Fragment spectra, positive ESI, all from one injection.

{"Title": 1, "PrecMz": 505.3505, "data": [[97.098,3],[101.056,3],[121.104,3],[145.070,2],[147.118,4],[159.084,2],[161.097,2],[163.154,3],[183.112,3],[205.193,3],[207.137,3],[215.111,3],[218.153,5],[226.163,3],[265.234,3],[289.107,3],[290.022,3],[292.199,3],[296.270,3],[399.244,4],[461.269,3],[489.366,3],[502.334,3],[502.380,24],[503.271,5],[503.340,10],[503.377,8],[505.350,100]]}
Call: Best ion formula, uncertain: C30H49O6+. This scan alone may not settle the call. RT = 7.2 min

{"Title": 2, "PrecMz": 475.2968, "data": [[95.087,3],[139.003,11],[145.086,6],[147.116,6,"C11H15+"],[153.068,4],[157.014,4],[175.017,4],[185.007,7],[213.007,8],[231.173,5,"C16H23O+"],[251.047,93,"C12H12O4P+"],[252.048,10],[287.077,4],[307.111,85,"C16H20O4P+"],[308.113,12],[363.174,100],[364.177,28],[373.212,7],[411.340,3],[419.173,4],[419.234,77,"C24H36O4P+ (C4H8 lost)"],[420.240,22],[421.243,6],[441.359,4],[459.354,7],[472.335,9],[473.323,8],[475.299,50,"precursor"]]}
Call: Likely formula C28H43O4P ([M+H]+, ion C28H44O4P+). RT = 7.2 min.
Possible structures for C28H43O4P [M+H]+ (probability): 30% bis(2,4-ditert-butylphenyl) hydrogen phosphate, CC(C)(C)c1ccc(OP(=O)(O)Oc2ccc(C(C)(C)C)cc2C(C)(C)C)c(C(C)(C)C)c1; 7% bis(2,6-ditert-butylphenyl) hydrogen phosphate, CC(C)(C)c1cccc(C(C)(C)C)c1OP(=O)(O)Oc1c(C(C)(C)C)cccc1C(C)(C)C; 4% CC(C)(C)CC(C)(C)c1ccc(OP(=O)(O)Oc2ccc(C(C)(C)CC(C)(C)C)cc2)cc1; 3% bis(3,5-ditert-butylphenyl) hydrogen phosphate, CC(C)(C)c1cc(OP(=O)(O)Oc2cc(C(C)(C)C)cc(C(C)(C)C)c2)cc(C(C)(C)C)c1; 56% something else

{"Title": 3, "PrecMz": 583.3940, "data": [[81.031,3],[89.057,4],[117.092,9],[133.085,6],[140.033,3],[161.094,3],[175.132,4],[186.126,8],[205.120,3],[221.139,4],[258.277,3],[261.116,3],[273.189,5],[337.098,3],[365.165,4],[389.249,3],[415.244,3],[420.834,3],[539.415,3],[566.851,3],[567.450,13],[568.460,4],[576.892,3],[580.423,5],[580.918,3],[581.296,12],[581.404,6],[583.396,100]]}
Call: Best ion formula, uncertain: C34H56NaO6+. This ion alone may not settle the call. RT = 7.2 min

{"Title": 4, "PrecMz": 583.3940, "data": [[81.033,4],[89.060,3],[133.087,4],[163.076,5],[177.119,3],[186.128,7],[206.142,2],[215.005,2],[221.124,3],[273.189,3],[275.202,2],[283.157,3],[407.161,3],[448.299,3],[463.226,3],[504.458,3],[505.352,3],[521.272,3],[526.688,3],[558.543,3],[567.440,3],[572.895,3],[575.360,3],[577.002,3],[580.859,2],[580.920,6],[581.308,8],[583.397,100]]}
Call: Best ion formula, uncertain: C34H56NaO6+. This ion alone may not settle the call. RT = 7.2 min

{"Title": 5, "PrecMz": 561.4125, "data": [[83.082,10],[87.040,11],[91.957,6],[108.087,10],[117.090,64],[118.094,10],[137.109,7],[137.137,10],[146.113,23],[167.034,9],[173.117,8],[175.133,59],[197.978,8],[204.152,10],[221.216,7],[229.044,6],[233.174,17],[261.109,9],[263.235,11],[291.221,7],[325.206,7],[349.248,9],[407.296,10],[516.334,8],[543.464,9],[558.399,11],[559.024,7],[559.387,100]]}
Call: Best ion formula, uncertain: C34H57O6+. This scan alone may not settle the call. RT = 7.2 min

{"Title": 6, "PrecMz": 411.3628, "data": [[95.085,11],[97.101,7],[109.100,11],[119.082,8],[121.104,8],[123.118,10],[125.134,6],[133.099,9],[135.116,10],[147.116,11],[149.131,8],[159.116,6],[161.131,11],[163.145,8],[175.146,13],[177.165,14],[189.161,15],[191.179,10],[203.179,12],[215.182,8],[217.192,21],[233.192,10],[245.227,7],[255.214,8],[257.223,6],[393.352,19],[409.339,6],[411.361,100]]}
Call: Ion formula C29H47O+; adduct and structure open. This scan alone may not settle the call. RT = 7.2 min

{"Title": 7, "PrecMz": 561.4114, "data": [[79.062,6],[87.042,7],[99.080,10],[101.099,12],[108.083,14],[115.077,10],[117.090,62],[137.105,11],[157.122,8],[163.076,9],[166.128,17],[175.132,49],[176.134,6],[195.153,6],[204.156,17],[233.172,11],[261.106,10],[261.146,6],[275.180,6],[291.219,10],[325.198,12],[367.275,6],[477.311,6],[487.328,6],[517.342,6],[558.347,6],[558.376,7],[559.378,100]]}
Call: Best ion formula, uncertain: C34H57O6+. This scan alone may not settle the call. RT = 7.2 min

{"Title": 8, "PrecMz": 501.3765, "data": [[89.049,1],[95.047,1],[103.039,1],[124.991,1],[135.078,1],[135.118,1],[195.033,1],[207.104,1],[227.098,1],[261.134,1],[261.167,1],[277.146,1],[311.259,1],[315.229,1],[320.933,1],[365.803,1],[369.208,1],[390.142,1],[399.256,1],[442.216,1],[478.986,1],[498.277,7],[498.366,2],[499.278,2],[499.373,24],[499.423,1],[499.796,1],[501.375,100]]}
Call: Best ion formula, uncertain: C26H54NaO7+. This ion alone may not settle the call. RT = 7.2 min

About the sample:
Source: Homo sapiens
Mass spectrometer: maXis
Material: feces
Study: Danone fermentation study
Tags: fecal, fermentation, fermented foods
MassIVE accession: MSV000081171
